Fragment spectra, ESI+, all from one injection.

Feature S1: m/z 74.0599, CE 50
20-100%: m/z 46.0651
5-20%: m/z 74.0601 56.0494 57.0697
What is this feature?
C3H8NO+; most likely C3H7NO as [M+H]+. No structure assigned. The spectrum may be mixed. RT = 7.6 min.
Structure candidates for C3H7NO [M+H]+, most likely first: 49% Dimethylformamide, CN(C)C=O; 11% N-Methylacetamide, CNC(C)=O; 40% none of these
Fragment ions: 46.0651 = C2H8N+ loss of CO; 56.0494 = C3H6N+ loss of H2O; 74.0601 = C3H8NO+ (precursor)

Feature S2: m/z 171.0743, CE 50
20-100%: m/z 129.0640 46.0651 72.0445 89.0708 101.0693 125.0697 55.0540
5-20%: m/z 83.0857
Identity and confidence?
Neutral losses: C2H2O to 129.0640. No confident formula. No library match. The spectrum may be mixed. RT = 7.6 min

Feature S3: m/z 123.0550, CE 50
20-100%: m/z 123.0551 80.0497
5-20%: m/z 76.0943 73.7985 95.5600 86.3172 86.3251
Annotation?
The ion is C6H7N2O+. This scan alone may not settle the call. RT = 7.6 min

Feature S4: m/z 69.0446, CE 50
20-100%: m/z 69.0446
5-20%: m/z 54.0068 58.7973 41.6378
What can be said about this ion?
The ion is C3H5N2+. May be an in-source fragment. RT = 7.6 min

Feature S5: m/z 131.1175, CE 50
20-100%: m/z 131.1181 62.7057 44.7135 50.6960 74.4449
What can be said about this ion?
Best ion formula, uncertain: C6H15N2O+. This scan alone may not settle the call. The spectrum may be mixed. RT = 7.6 min

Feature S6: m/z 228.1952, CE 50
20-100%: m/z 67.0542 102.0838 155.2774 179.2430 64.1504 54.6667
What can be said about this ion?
The ion is C13H26NO2+. This scan alone may not settle the call. Some main peaks are unassigned, so the spectrum may be mixed. The spectrum may be mixed. RT = 7.6 min

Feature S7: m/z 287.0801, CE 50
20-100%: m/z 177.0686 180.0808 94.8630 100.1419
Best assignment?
Best ion formula, uncertain: C9H21O6P2+. This scan alone may not settle the call. Some main peaks are unassigned, so the spectrum may be mixed. RT = 7.6 min

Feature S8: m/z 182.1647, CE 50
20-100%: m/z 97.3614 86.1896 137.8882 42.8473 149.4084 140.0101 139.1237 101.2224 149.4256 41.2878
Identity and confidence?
The ion is C10H20N3+. This scan alone may not settle the call. Some main peaks are unassigned, so the spectrum may be mixed. The spectrum may be mixed. RT = 7.6 min

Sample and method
Mass spectrometer: Thermo Orbitrap Exploris 240
This injection: run type: blank
Study: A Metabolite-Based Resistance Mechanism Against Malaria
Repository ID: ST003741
